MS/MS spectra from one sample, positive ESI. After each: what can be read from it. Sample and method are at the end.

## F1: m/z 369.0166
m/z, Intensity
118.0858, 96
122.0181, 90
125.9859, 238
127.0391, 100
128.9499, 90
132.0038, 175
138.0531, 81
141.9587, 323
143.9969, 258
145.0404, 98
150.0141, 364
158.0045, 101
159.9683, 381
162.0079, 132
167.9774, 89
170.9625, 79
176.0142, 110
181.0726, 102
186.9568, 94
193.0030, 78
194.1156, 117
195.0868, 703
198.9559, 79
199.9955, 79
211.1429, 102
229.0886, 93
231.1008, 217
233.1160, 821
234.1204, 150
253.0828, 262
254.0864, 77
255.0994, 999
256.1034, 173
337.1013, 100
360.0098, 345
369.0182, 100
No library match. No formula scored well. Fragments with one fitting formula: 127.0391 C6H7O3+, 118.0858 C5H12NO2+. Elutes at 140 s.

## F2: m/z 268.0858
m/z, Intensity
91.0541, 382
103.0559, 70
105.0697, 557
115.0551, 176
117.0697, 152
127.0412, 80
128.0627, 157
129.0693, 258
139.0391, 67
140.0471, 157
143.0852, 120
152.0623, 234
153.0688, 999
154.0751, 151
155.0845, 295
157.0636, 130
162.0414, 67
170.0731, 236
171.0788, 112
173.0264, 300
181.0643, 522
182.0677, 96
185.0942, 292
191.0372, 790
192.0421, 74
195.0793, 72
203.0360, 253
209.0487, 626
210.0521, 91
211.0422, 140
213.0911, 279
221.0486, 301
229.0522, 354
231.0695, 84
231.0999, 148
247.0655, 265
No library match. No formula scored well. Fragments with one fitting formula: 129.0693 C10H9+, 117.0697 C9H9+, 105.0697 C8H9+, 91.0541 C7H7+. Commonly read as 91.0541 (benzyl or tropylium), though other structures fit. Elutes at 283 s.

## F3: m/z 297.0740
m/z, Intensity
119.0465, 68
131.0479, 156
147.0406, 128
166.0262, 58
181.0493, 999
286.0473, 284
[M+Na]+ of C15H14O5; a weak lead is 11-Methoxynoryangonin, COc1cc(C=Cc2ccc(O)c(OC)c2)oc(=O)c1 or something close to it. This ion alone may not settle the call. Elutes at 299 s.

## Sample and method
Source given for the study: food metagenome
Instrument: maXis
Study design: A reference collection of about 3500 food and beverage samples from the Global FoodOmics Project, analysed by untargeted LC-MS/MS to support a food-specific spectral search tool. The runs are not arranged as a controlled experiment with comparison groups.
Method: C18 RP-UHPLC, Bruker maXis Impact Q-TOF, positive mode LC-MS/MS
Material: food and beverage
Extract: ethanol
Project: Global Foodomics dataset 3500
Tags: food
